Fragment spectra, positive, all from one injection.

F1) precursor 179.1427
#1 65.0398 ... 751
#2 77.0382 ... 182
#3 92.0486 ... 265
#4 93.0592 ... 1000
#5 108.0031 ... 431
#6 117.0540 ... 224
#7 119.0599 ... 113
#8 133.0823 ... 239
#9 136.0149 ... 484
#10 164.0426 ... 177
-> Small ions: 77.0382 C6H5+. Eluted at 2238 s.

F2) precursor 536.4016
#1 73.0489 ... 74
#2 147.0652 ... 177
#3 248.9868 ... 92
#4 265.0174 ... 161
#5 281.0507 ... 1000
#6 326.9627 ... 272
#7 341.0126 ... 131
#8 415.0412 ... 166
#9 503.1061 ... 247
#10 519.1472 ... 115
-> Reads as siloxane background ion. Eluted at 2238 s.

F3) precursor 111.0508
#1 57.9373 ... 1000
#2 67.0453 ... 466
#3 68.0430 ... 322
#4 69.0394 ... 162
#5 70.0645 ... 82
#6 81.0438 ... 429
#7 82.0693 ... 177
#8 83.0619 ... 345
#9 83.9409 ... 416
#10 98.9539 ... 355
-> Mass differences fit C2H2O to 69.0394. Eluted at 2240 s.

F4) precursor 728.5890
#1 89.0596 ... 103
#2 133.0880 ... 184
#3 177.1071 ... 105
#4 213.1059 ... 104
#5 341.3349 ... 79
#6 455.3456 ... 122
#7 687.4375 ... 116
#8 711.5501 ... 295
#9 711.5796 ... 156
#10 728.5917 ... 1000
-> Best ion formula, uncertain: C38H82NO11+. This scan alone may not settle the call. Eluted at 2241 s.

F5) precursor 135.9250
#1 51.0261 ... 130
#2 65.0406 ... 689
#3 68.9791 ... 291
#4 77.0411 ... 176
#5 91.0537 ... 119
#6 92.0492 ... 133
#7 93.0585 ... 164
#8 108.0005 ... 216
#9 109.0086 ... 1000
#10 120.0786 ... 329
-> Unassigned. Eluted at 2243 s.

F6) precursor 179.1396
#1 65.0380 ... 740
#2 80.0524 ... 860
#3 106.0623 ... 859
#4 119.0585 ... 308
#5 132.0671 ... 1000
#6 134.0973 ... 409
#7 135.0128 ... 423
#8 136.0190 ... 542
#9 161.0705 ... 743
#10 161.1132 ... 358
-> Not annotated. Eluted at 2244 s.

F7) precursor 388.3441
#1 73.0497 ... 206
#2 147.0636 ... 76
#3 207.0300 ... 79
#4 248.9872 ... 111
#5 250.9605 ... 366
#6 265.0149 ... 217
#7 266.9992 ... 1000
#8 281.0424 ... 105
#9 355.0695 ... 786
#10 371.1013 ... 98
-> Reads as siloxane background ion. Eluted at 2250 s.

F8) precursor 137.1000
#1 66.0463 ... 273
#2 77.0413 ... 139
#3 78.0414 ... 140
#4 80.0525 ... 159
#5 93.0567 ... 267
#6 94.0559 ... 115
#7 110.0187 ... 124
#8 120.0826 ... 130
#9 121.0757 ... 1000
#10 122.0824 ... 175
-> No annotation. Eluted at 2250 s.

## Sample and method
Source given for the study: vinegar
MS platform: Agilent 5977B,  TripleTOF5600
Sample metadata: material: commercial vinegar
Title: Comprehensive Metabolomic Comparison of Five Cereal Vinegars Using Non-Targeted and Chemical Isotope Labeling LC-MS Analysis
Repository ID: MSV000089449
